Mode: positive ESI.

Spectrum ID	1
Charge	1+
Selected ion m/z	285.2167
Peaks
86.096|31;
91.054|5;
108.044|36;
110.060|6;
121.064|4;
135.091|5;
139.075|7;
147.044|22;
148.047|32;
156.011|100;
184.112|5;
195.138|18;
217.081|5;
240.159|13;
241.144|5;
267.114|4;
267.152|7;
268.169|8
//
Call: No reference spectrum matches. No formula scored well. Precursor loses C2H7N to 240.159. Small ions: 86.096 C5H12N+. Eluted at 2.8 min.

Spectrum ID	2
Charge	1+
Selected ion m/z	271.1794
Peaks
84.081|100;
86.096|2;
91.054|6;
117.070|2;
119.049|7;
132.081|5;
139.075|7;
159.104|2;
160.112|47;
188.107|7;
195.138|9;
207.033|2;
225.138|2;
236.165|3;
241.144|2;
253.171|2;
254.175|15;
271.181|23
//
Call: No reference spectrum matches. Tentative formulas, best first: C17H23N2O+ (score 0.87, explains 73%). If right, neutral C17H22N2O, [M+H]+. Under C17H23N2O+: assigned ions: 188.107 C12H14NO+, 160.112 C11H14N+, 132.081 C9H10N+, 119.049 C8H7O+, 91.054 C7H7+, 84.081 C5H10N+. Eluted at 2.9 min.

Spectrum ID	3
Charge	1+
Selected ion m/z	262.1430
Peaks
90.977|3;
96.044|100 (C5H6NO+ (C10H14O2 lost));
125.060|14 (C7H9O2+ (C8H11NO lost));
165.103|3;
167.107|4;
193.097|7;
220.097|3;
262.142|32 (C15H20NO3+ (precursor))
//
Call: C15H20NO3+; most likely C15H19NO3 as [M+H]+. No structure assigned. Eluted at 3.1 min.

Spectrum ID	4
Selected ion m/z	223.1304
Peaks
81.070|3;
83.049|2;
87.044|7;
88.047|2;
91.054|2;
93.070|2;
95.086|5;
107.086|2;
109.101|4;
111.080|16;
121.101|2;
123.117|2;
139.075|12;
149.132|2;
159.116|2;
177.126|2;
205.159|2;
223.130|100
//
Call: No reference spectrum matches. No formula scored well. Precursor loses CH2O2 to 177.126. Small ions: 123.117 C9H15+, 111.080 C7H11O+, 109.101 C8H13+, 95.086 C7H11+, 87.044 C4H7O2+, 83.049 C5H7O+, 81.070 C6H9+. Eluted at 3.4 min.

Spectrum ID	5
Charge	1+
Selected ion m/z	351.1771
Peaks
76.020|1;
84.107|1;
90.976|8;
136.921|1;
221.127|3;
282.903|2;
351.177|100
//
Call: Composition C17H28NaO6+; not identified further. Another ion of the same compound would help confirm this. Eluted at 3.7 min.

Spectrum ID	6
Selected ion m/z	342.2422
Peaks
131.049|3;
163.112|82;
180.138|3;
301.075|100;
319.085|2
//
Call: Best ion formula, uncertain: C22H32NO2+. Much of the strong signal is not assigned to this ion. Eluted at 3.8 min.

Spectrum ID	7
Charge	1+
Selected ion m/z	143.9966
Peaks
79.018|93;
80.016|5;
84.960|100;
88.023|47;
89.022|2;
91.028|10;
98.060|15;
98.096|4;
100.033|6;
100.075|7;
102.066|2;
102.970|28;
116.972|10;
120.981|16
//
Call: Likely calcium adduct ion: CaC3H6NO3+. Eluted at 4.2 min.

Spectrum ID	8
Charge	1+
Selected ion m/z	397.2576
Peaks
83.049|4;
101.060|5 (C5H9O2+);
107.049|21 (C7H7O+);
119.086|52 (C9H11+);
133.065|4 (C9H9O+);
149.060|25 (C9H9O2+);
154.077|4;
161.081|3;
163.112|12 (C11H15O+);
219.045|12;
219.175|8 (C15H23O+ (C7H14O5 lost));
267.122|100 (C14H19O5+ (C8H18O lost));
285.133|21 (C14H21O6+ (C8H16 lost));
323.185|13 (C18H27O5+ (C4H10O lost));
329.117|2;
353.034|2;
369.024|11;
379.312|3
//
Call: Tentatively CC(C)(C)c1cc(CCC(=O)OCC(CO)(CO)CO)cc(C(C)(C)C)c1O (C22H36O6, [M+H]+). Eluted at 4.3 min.
Chance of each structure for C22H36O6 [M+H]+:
  CC(C)(C)c1cc(CCC(=O)OCC(CO)(CO)CO)cc(C(C)(C)C)c1O: 0.67
  CC(C)(C)c1cc(CCC(=O)C(O)C(CO)(CO)CO)cc(C(C)(C)C)c1O: 0.03
  not listed: 0.30

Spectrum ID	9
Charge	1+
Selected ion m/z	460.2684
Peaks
107.086|3;
119.086|100 (C9H11+);
135.080|28 (C9H11O+);
391.146|20;
414.162|6;
415.213|3;
460.267|2 (C25H35N5NaO2+ (precursor))
//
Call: Tentatively N=C(N)c1ccc(OCCCC2CCN(CCCOc3ccc(C(=N)N)cc3)CC2)cc1 (C25H35N5O2, [M+Na]+). This scan alone may not settle the call. Eluted at 4.3 min.
Chance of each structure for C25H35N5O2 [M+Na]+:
  N=C(N)c1ccc(OCCCC2CCN(CCCOc3ccc(C(=N)N)cc3)CC2)cc1: 0.58
  not listed: 0.42

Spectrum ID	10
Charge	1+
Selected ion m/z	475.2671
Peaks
119.086|34 (C9H11+);
120.089|18;
129.054|1 (C6H9O3+);
135.080|2 (C9H11O+);
283.096|2;
283.133|1;
388.155|2;
458.223|1;
475.266|100 (C25H40NaO7+ (precursor))
//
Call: C25H40NaO7+; most likely C25H40O7 as [M+Na]+. No structure assigned. Another ion of the same compound would help confirm this. Eluted at 5.0 min.

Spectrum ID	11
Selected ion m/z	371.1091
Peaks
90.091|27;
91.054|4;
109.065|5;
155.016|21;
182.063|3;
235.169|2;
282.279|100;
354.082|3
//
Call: Composition C16H23N2O4S2+; not identified further. This scan alone may not settle the call. Much of the strong signal is not assigned to this ion. Eluted at 5.0 min.

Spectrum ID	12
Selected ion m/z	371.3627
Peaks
90.091|26 (C4H12NO+);
91.054|2;
109.065|3;
133.065|2;
155.016|11;
235.169|4;
282.279|100 (C18H36NO+ (C4H11NO lost));
354.083|2;
371.362|5 (C22H47N2O2+ (precursor))
//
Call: C22H47N2O2+; most likely C22H47N2O2 as [M]+. No structure assigned. Eluted at 5.0 min.
Chance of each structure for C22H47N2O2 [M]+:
  CCCCCCCCCCCCCCC(=O)NCCC[N+](C)(C)CCO: 0.24
  CCCCCCCCCCCCCCCC(=O)NCC[N+](C)(C)CCO (in silico): 0.15
  not listed: 0.61

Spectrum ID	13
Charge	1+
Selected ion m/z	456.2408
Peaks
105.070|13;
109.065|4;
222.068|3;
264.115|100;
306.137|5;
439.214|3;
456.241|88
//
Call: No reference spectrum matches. Tentative formulas, best first: C26H35ClN3O2+ (score 0.29, explains 100%). Small ions: 105.070 C8H9+. Eluted at 5.1 min.

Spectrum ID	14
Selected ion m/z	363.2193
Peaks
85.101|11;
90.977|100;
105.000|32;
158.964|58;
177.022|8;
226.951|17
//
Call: Composition C18H35O5S+; not identified further. This scan alone may not settle the call. Much of the strong signal is not assigned to this ion. Eluted at 5.3 min.

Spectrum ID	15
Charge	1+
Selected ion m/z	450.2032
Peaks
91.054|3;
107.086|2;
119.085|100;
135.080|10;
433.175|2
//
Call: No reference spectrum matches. Tentative formulas, best first: C23H33NO6P+ (score 0.21, explains 100%); C25H28N3O5+ (score 0.14, explains 100%). Small ions: 119.085 C9H11+. Eluted at 5.4 min.

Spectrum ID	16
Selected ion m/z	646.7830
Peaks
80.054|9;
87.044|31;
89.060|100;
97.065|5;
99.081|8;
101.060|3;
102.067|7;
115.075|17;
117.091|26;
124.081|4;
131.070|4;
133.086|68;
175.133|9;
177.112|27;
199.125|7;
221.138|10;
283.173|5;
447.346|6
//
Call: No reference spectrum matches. No formula scored well. Small ions: 117.091 C6H13O2+, 115.075 C6H11O2+, 99.081 C6H11O+, 97.065 C6H9O+, 89.060 C4H9O2+, 87.044 C4H7O2+. Eluted at 5.5 min.

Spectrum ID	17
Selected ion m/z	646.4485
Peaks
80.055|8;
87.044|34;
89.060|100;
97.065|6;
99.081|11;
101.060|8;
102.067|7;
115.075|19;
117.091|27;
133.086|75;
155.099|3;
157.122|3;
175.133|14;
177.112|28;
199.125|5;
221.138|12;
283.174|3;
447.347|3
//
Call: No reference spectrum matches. Tentative formulas, best first: C34H64NO10+ (score 0.19, explains 89%). Small ions: 117.091 C6H13O2+, 115.075 C6H11O2+, 101.060 C5H9O2+, 99.081 C6H11O+, 97.065 C6H9O+, 89.060 C4H9O2+, 87.044 C4H7O2+. Eluted at 5.5 min.

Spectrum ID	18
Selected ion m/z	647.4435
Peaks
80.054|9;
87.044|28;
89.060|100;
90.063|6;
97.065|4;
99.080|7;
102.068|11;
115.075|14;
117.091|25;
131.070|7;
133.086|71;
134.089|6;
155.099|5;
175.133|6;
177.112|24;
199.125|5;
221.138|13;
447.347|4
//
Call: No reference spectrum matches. No formula scored well. Small ions: 133.086 C6H13O3+, 131.070 C6H11O3+, 115.075 C6H11O2+, 99.080 C6H11O+, 89.060 C4H9O2+, 87.044 C4H7O2+. Eluted at 5.5 min.

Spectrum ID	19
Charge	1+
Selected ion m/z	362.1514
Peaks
81.070|2 (C6H9+);
91.054|2 (C7H7+);
93.070|2 (C7H9+);
95.085|3 (C7H11+);
134.096|2 (C9H12N+);
137.096|1 (C9H13O+);
198.068|10 (C10H13ClNO+ (C10H12O2 lost));
291.101|2;
319.096|6 (C17H18ClNO3+•);
319.133|2;
320.104|2 (C17H19ClNO3+ (C3H6 lost));
324.362|23;
326.369|3;
334.156|36 (C19H25ClNO2+ (CO lost));
344.140|4 (C20H23ClNO2+ (H2O lost));
344.259|2;
347.127|3;
362.151|100 (C20H25ClNO3+ (precursor))
//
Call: C20H25ClNO3+; most likely C20H24ClNO3 as [M+H]+. No structure assigned. This scan alone may not settle the call. Eluted at 5.6 min.
Chance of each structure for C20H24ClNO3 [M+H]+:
  CCc1cc(N2C(=O)C(=O)C(C(C)=O)C2C2CCCCC2)ccc1Cl: 0.11
  not listed: 0.89

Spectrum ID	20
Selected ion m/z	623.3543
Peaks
87.044|5 (C4H7O2+);
89.060|23;
117.091|3 (C6H13O2+);
124.073|2;
133.086|19;
152.029|2;
179.901|2;
283.764|3;
562.057|3;
623.356|100 (C35H52NaO8+ (precursor))
//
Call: Best ion formula, uncertain: C35H52NaO8+. Eluted at 5.7 min.
Chance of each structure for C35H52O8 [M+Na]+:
  Vilangin, CCCCCCCCCCCC1=C(O)C(=O)C(CC2=C(O)C(=O)C(CCCCCCCCCCC)=C(O)C2=O)=C(O)C1=O: 0.11
  not listed: 0.89

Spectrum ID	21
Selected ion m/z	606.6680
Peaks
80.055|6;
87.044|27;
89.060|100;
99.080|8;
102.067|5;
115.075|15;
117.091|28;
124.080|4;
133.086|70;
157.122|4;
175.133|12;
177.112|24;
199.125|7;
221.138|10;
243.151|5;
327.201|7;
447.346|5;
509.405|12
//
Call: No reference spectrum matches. No formula scored well. Small ions: 133.086 C6H13O3+, 117.091 C6H13O2+, 115.075 C6H11O2+, 99.080 C6H11O+, 89.060 C4H9O2+, 87.044 C4H7O2+. Eluted at 5.7 min.

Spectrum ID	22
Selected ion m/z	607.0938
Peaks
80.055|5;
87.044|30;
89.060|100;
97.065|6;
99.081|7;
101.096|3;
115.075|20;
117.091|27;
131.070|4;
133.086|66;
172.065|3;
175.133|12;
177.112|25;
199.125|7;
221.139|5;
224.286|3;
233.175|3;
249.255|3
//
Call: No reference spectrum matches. Tentative formulas, best first: C18H29N2O17P2+ (score 0.41, explains 91%). Small ions: 115.075 C6H11O2+, 99.081 C6H11O+, 97.065 C6H9O+, 89.060 C4H9O2+, 87.044 C4H7O2+. Eluted at 5.7 min.

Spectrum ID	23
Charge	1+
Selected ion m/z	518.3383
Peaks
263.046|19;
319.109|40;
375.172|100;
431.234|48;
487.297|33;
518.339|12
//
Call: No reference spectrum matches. Tentative formulas, best first: C30H49NO4P+ (score 0.37, explains 100%). Precursor loses CH5N to 487.297. Eluted at 5.9 min.

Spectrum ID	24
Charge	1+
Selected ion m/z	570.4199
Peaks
87.044|4;
89.060|100 (C4H9O2+);
107.070|3;
133.086|77 (C6H13O3+);
163.112|2;
177.112|25 (C8H17O4+);
181.097|24;
219.174|5 (C15H23O+);
221.139|4;
237.160|19;
239.149|2;
283.174|5 (C12H27O7+);
327.202|3;
329.149|14;
371.227|38 (C16H35O9+ (C12H25NO lost));
385.212|15;
441.274|21;
497.343|2
//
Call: C28H60NO10+; most likely C28H56O10 as [M+NH4]+. No structure assigned. This scan alone may not settle the call. Eluted at 6.0 min.

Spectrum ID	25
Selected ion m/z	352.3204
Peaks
80.948|45;
81.070|57 (C6H9+);
83.086|21 (C6H11+);
90.977|46;
93.070|10 (C7H9+);
95.085|61 (C7H11+);
97.101|16 (C7H13+);
107.086|7 (C8H11+);
109.101|45 (C8H13+);
121.101|10 (C9H13+);
123.117|29 (C9H15+);
137.133|14 (C10H17+);
149.133|7 (C11H17+);
158.964|22;
311.239|6;
317.284|20 (C22H37O+ (H2O + NH3 lost));
335.294|100 (C22H39O2+ (NH3 lost));
352.321|35 (C22H42NO2+ (precursor))
//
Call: A weak lead: FA 22:3, C22H38O2, [M+NH4]+. Eluted at 6.1 min.

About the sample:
Organism: Homo sapiens
Mass spectrometer: Q Exactive
Extract: methanol-water (1:1)
Material: tooth powder
Method: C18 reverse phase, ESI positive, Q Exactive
Clinical group: no disease reported
Dataset: phase2 1000 teeth
Accession: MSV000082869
